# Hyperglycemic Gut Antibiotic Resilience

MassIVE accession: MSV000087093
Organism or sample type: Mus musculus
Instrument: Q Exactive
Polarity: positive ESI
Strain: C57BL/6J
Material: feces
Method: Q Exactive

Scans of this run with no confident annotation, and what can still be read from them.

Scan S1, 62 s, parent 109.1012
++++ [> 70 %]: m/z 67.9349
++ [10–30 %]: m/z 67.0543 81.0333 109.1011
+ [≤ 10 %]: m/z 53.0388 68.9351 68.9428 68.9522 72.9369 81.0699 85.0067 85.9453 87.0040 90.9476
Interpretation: Ion formula C8H13+; adduct and structure open. Much of the strong signal is not assigned to this ion.

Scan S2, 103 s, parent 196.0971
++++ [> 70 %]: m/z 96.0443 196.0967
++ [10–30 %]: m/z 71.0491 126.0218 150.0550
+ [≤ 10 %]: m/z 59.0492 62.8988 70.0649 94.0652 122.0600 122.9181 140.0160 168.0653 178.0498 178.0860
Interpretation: Best ion formula, uncertain: C10H14NO3+. A better scan would help confirm this. Estimated probability 0.85.
Assigned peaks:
59.0492 = C3H7O+
70.0649 = C4H8N+
71.0491 = C4H7O+
94.0652 = C6H8N+
96.0443 = C5H6NO+
122.0600 = C7H8NO+ (loss of C3H6O2)
150.0550 = C8H8NO2+ (loss of C2H6O)
168.0653 = C8H10NO3+ (loss of C2H4)
178.0860 = C10H12NO2+ (loss of H2O)
196.0967 = C10H14NO3+ (precursor)
Possible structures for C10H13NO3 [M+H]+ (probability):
5-(4-oxo-1-pyridinyl)pentanoic acid, O=C(O)CCCCn1ccc(=O)cc1 0.14
5-(2-oxo-1-pyridinyl)pentanoic acid, O=C(O)CCCCn1ccccc1=O 0.03
not listed 0.83

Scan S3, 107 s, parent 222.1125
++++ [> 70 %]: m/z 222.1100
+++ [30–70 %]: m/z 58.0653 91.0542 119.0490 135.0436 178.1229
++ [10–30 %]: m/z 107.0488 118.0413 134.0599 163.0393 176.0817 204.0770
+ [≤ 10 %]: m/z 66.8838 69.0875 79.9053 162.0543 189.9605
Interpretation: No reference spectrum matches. Candidate ion formulas, none certain: C12H16NO3+ (80% of fragment height). Top candidate: [M+H]+ of C12H15NO3. If C12H16NO3+: assigned ions: 178.1229 C11H16NO+, 163.0393 C9H7O3+, 162.0543 C9H8NO2+, 135.0436 C8H7O2+, 134.0599 C8H8NO+, 119.0490 C8H7O+, 107.0488 C7H7O+, 91.0542 C7H7+, 58.0653 C3H8N+. Precursor loses CO2 to 178.1229, C3H9N to 163.0393.

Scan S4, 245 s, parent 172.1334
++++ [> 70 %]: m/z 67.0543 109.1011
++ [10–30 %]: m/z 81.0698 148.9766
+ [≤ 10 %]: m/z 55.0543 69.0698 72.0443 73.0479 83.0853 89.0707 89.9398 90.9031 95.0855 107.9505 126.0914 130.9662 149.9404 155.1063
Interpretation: C9H18NO2+; most likely C9H14O2 as [M+NH4]+. No structure assigned. Estimated probability 0.80.
Assigned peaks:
55.0543 = C4H7+
67.0543 = C5H7+
69.0698 = C5H9+
81.0698 = C6H9+ (loss of C3H9NO2)
83.0853 = C6H11+ (loss of C3H7NO2)
95.0855 = C7H11+ (loss of C2H7NO2)
109.1011 = C8H13+ (loss of CH5NO2)
155.1063 = C9H15O2+ (loss of NH3)

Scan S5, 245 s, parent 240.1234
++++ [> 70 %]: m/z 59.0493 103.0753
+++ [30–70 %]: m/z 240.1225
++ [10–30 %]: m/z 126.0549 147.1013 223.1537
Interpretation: Best ion formula, uncertain: C12H18NO4+. Estimated probability 0.51.
Assigned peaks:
59.0493 = C3H7O+
103.0753 = C5H11O2+
126.0549 = C6H8NO2+
147.1013 = C7H15O3+ (loss of C5H3NO)
240.1225 = C12H18NO4+ (precursor)

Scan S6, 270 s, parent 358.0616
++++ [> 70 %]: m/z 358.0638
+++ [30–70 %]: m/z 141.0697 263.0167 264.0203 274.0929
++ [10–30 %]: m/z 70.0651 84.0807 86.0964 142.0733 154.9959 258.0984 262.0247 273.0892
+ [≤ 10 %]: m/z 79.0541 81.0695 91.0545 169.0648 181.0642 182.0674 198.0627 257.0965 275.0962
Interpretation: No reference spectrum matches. Candidate ion formulas, none certain: C14H17ClN3O4S+ (84% of fragment height). Small ions: 141.0697 C11H9+, 91.0545 C7H7+, 86.0964 C5H12N+, 84.0807 C5H10N+, 81.0695 C6H9+, 79.0541 C6H7+, 70.0651 C4H8N+. Possible markers: 86.0964 (leucine or isoleucine immonium), 84.0807 (lysine or pipecolate immonium), 70.0651 (proline immonium).

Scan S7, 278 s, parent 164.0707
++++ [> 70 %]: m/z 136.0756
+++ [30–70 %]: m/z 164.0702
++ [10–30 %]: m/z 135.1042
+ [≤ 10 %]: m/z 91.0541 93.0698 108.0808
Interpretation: C9H10NO2+; most likely C9H9NO2 as [M+H]+. No structure assigned. Estimated probability 0.89.
Assigned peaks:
91.0541 = C7H7+ (loss of C2H3NO2)
93.0698 = C7H9+ (loss of C2HNO2)
108.0808 = C7H10N+ (loss of C2O2)
136.0756 = C8H10NO+ (loss of CO)
164.0702 = C9H10NO2+ (precursor)
Possible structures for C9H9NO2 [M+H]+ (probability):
(5-prop-1-en-2-yl-2-pyridinyl) formate, C=C(C)c1ccc(OC=O)nc1 0.12
not listed 0.88

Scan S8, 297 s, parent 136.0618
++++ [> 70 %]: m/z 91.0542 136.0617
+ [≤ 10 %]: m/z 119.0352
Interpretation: Best ion formula, uncertain: C5H6N5+.

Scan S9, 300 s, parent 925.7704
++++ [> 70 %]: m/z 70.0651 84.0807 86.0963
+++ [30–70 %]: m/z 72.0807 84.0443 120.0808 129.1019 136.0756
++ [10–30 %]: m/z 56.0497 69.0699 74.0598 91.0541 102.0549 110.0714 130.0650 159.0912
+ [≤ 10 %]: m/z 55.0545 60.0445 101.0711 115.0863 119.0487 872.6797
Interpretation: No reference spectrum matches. No confident formula. Small ions: 159.0912 C10H11N2+, 136.0756 C8H10NO+, 130.0650 C9H8N+, 120.0808 C8H10N+, 115.0863 C5H11N2O+, 102.0549 C4H8NO2+, 101.0711 C4H9N2O+, 91.0541 C7H7+, 86.0963 C5H12N+, 84.0807 C5H10N+, 84.0443 C4H6NO+, 74.0598 C3H8NO+, 72.0807 C4H10N+, 70.0651 C4H8N+, 69.0699 C5H9+, 60.0445 C2H6NO+, 56.0497 C3H6N+, 55.0545 C4H7+. Possible markers: 136.0756 (tyrosine immonium), 120.0808 (phenylalanine immonium), 91.0541 (benzyl or tropylium).

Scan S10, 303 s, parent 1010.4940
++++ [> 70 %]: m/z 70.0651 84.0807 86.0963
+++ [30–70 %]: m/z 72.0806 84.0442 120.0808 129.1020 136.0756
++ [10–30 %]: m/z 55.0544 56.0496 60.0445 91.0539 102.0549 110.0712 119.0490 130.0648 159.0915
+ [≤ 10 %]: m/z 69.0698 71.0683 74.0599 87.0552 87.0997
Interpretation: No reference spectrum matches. No confident formula. Small ions: 159.0915 C10H11N2+, 130.0648 C9H8N+, 120.0808 C8H10N+, 102.0549 C4H8NO2+, 91.0539 C7H7+, 87.0552 C3H7N2O+, 86.0963 C5H12N+, 84.0807 C5H10N+, 84.0442 C4H6NO+, 74.0599 C3H8NO+, 72.0806 C4H10N+, 70.0651 C4H8N+, 69.0698 C5H9+, 60.0445 C2H6NO+, 56.0496 C3H6N+, 55.0544 C4H7+. Possible markers: 159.0915 (tryptophan immonium), 120.0808 (phenylalanine immonium), 91.0539 (benzyl or tropylium).

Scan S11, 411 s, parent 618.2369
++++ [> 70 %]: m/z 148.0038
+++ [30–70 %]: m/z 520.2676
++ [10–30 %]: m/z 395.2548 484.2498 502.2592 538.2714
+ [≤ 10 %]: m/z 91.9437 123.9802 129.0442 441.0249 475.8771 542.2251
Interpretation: [M+Na]+ of C26H45NO10S2; a weak lead is 3-Sulfocholyltaurine, CC(CCC(=O)NCCS(=O)(=O)O)C1CCC2C3C(O)CC4CC(OS(=O)(=O)O)CCC4(C)C3CC(O)C12C or something close to it. Estimated probability 0.51.
Assigned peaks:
148.0038 = C2H7NNaO3S+
538.2714 = C26H43NaO10+•
542.2251 = C26H40NO7S2+ (loss of H5NaO3)
Possible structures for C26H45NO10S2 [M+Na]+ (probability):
3-Sulfocholyltaurine, CC(CCC(=O)NCCS(=O)(=O)O)C1CCC2C3C(O)CC4CC(OS(=O)(=O)O)CCC4(C)C3CC(O)C12C 0.14
CC(CCC(=O)NCCS(=O)(=O)O)C1CCC2C3C(OS(=O)(=O)O)CC4CC(O)CCC4(C)C3CC(O)C12C 0.09
CC(CCC(=O)NCCS(=O)(=O)O)C1CCC2C3C(OS(=O)(=O)O)C(O)C4CC(O)CCC4(C)C3CCC12C 0.07
not listed 0.70

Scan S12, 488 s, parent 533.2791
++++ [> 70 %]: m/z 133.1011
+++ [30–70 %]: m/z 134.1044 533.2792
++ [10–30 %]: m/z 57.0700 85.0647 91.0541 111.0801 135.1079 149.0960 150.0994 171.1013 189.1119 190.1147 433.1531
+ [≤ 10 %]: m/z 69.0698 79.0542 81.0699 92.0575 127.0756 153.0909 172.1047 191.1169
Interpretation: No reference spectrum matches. No confident formula. Small ions: 133.1011 C10H13+, 127.0756 C7H11O2+, 91.0541 C7H7+, 81.0699 C6H9+, 79.0542 C6H7+, 69.0698 C5H9+, 57.0700 C4H9+. Possible markers: 91.0541 (benzyl or tropylium).

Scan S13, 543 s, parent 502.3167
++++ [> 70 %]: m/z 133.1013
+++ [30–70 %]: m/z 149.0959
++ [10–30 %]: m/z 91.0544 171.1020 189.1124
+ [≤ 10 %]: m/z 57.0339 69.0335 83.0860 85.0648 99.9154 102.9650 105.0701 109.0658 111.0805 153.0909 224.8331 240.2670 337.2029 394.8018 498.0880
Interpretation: Likely CCCc1ccc(C2OC(C(O)CO)C3OC(c4ccc(CCC)cc4)OC(CCC)C3O2)cc1 (C29H40O6, [M+NH4]+). Estimated probability 0.77.
Assigned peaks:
57.0339 = C3H5O+
69.0335 = C4H5O+
83.0860 = C6H11+
85.0648 = C5H9O+
91.0544 = C7H7+ benzyl/tropylium
105.0701 = C8H9+
111.0805 = C7H11O+
133.1013 = C10H13+
149.0959 = C10H13O+
153.0909 = C9H13O2+
171.1020 = C9H15O3+
189.1124 = C9H17O4+
240.2670 = C16H34N+
Possible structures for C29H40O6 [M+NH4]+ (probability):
CCCc1ccc(C2OC(C(O)CO)C3OC(c4ccc(CCC)cc4)OC(CCC)C3O2)cc1 0.77
not listed 0.23

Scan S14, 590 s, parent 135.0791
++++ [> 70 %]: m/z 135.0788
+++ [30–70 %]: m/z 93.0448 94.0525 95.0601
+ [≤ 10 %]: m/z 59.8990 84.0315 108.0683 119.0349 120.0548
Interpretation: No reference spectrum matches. No confident formula. Precursor loses HCN to 108.0683. Small ions: 120.0548 C6H6N3+, 95.0601 C5H7N2+, 93.0448 C5H5N2+.
